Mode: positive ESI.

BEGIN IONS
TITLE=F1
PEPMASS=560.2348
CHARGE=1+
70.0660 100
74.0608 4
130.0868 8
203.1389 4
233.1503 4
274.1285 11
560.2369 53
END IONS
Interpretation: Low-mass fragments fit 130.0868 C6H12NO2+, 70.0660 C4H8N+. Possible markers: 70.0660 (proline immonium). Formula: undetermined. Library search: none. It comes off at 3.3 min.

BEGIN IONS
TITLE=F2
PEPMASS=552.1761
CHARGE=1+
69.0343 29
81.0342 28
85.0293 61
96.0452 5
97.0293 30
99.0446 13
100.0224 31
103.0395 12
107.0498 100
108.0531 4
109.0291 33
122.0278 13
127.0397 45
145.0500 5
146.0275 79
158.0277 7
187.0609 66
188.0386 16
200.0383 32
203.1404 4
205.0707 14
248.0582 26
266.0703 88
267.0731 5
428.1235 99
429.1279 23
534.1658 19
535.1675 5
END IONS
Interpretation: Ion C22H34NO13S+, likely [M+H]+ of C22H33NO13S; structure open. Estimated probability 0.79. It comes off at 3.3 min.
Assigned peaks: 534.1658 C22H32NO12S+ | 428.1235 C15H26NO11S+ | 266.0703 C9H16NO6S+ | 200.0383 C8H10NO3S+ | 188.0386 C7H10NO3S+ | 187.0609 C8H11O5+ | 158.0277 C6H8NO2S+ | 146.0275 C5H8NO2S+ | 145.0500 C6H9O4+ | 127.0397 C6H7O3+ | 122.0278 C3H8NO2S+ | 109.0291 C6H5O2+ | 107.0498 C7H7O+ | 103.0395 C4H7O3+ | 100.0224 C4H6NS+ | 99.0446 C5H7O2+ | 97.0293 C5H5O2+ | 96.0452 C5H6NO+ | 85.0293 C4H5O2+ | 81.0342 C5H5O+ | 69.0343 C4H5O+

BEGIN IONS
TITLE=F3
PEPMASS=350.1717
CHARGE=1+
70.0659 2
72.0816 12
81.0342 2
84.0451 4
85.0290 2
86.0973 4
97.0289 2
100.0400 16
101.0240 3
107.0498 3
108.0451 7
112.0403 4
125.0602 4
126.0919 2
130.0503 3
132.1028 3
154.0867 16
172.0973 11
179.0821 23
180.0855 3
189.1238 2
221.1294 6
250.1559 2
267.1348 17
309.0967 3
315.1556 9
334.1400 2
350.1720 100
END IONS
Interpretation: Ion C17H24N3O5+, likely [M+H]+ of C17H23N3O5; structure open. This scan alone may not settle the call. Estimated probability 0.75. It comes off at 3.3 min.
Assigned peaks: 350.1720 precursor | 267.1348 C13H19N2O4+ | 250.1559 C13H20N3O2+ | 221.1294 C12H17N2O2+ | 189.1238 C8H17N2O3+ | 179.0821 C9H11N2O2+ | 172.0973 C8H14NO3+ | 154.0867 C8H12NO2+ | 132.1028 C6H14NO2+ | 130.0503 C5H8NO3+ | 126.0919 C7H12NO+ | 125.0602 C7H9O2+ | 112.0403 C5H6NO2+ | 108.0451 C6H6NO+ | 107.0498 C7H7O+ | 101.0240 C4H5O3+ | 100.0400 C4H6NO2+ | 97.0289 C5H5O2+ | 86.0973 C5H12N+ | 85.0290 C4H5O2+ | 84.0451 C4H6NO+ | 81.0342 C5H5O+ | 72.0816 C4H10N+ | 70.0659 C4H8N+

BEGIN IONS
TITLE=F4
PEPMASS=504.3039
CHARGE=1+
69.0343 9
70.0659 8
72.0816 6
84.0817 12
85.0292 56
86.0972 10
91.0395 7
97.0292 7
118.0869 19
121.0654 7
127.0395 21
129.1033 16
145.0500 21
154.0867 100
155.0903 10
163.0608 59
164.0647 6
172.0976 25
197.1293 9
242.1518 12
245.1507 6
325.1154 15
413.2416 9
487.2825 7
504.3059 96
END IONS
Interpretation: Low-mass fragments fit 172.0976 C8H14NO3+, 163.0608 C6H11O5+, 154.0867 C8H12NO2+, 145.0500 C6H9O4+, 129.1033 C6H13N2O+, 127.0395 C6H7O3+, 121.0654 C8H9O+, 118.0869 C5H12NO2+, 97.0292 C5H5O2+, 91.0395 C3H7O3+, 86.0972 C5H12N+, 85.0292 C4H5O2+, 72.0816 C4H10N+, 70.0659 C4H8N+, 69.0343 C4H5O+. Possible markers: 163.0608 (hexose oxonium). Formula: undetermined. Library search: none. It comes off at 3.3 min.

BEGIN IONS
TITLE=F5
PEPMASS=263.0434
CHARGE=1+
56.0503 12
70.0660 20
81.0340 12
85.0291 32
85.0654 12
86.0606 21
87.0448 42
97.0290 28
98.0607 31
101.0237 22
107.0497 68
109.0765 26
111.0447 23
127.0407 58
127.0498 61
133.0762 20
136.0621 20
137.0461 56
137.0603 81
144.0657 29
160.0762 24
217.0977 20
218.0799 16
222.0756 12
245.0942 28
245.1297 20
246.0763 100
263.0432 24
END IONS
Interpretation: Tentative composition C10H12KN2O4+. This ion alone may not settle the call. Estimated probability 0.64. It comes off at 3.3 min.
Assigned peaks: 263.0432 precursor | 160.0762 C10H10NO+ | 144.0657 C6H10NO3+ | 137.0603 C8H9O2+ | 136.0621 C4H10NO4+ | 133.0762 C8H9N2+ | 111.0447 C6H7O2+ | 109.0765 C6H9N2+ | 107.0497 C7H7O+ | 101.0237 C4H5O3+ | 98.0607 C5H8NO+ | 97.0290 C5H5O2+ | 87.0448 C4H7O2+ | 86.0606 C4H8NO+ | 85.0654 C5H9O+ | 85.0291 C4H5O2+ | 81.0340 C5H5O+ | 70.0660 C4H8N+ | 56.0503 C3H6N+

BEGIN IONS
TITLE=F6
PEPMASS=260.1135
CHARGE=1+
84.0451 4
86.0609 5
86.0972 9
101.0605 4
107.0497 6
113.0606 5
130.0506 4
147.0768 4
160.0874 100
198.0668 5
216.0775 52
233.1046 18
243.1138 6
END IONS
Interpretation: Ion formula C11H18NO6+; adduct and structure open. This scan alone may not settle the call. Some main peaks are unassigned, so the spectrum may be mixed. It comes off at 3.3 min.

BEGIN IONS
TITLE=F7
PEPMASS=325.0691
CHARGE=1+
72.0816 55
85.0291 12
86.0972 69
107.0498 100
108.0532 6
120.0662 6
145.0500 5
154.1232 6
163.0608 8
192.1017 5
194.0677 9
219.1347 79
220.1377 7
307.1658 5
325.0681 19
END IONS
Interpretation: Low-mass fragments fit 163.0608 C6H11O5+, 145.0500 C6H9O4+, 120.0662 C4H10NO3+, 107.0498 C7H7O+, 86.0972 C5H12N+, 85.0291 C4H5O2+, 72.0816 C4H10N+. Possible markers: 86.0972 (leucine or isoleucine immonium). Formula: undetermined. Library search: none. It comes off at 3.3 min.

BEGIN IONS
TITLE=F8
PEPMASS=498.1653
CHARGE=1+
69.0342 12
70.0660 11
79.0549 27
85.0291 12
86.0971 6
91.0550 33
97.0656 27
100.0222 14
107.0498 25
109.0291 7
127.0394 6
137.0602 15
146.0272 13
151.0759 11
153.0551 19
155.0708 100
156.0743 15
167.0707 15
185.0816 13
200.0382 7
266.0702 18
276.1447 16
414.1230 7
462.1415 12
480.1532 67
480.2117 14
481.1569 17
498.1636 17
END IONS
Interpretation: Low-mass fragments fit 155.0708 C8H11O3+, 153.0551 C8H9O3+, 127.0394 C6H7O3+, 109.0291 C6H5O2+, 107.0498 C7H7O+, 97.0656 C6H9O+, 91.0550 C7H7+, 86.0971 C5H12N+, 85.0291 C4H5O2+, 79.0549 C6H7+, 69.0342 C4H5O+. Possible markers: 91.0550 (benzyl or tropylium). Formula: undetermined. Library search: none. It comes off at 3.3 min.

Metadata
Source: Cyrtopodium glutiniferum
Instrument: Q Exactive Plus
Study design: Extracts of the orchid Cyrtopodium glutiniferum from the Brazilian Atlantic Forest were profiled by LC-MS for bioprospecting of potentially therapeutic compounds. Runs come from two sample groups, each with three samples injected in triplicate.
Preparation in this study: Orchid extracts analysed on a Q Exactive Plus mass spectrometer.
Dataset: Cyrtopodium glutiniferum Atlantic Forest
